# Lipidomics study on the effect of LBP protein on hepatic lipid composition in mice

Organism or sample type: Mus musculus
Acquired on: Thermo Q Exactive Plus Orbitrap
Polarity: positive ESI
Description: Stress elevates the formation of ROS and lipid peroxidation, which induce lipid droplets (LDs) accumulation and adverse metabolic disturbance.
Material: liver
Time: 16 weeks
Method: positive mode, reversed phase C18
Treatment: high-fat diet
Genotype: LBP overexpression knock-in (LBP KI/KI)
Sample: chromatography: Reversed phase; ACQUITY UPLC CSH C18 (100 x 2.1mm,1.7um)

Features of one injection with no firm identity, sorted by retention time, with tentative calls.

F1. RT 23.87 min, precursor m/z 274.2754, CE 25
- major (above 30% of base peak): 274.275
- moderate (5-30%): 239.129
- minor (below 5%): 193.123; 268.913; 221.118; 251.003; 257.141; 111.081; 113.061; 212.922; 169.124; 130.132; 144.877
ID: Tentative composition C16H36NO2+. A better scan would help confirm this. The spectrum may be mixed.

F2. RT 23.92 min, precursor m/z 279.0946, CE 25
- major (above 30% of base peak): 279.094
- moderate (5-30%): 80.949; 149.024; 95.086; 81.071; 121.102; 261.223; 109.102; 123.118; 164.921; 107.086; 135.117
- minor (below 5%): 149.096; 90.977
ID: Tentative composition C18H16OP+. The call may need more than this one scan. The spectrum may be mixed.

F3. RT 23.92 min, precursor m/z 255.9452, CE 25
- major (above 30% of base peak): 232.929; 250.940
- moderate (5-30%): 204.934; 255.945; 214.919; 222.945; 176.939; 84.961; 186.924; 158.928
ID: Likely inorganic or metal-containing ion. (p = 0.80) The spectrum may be mixed.
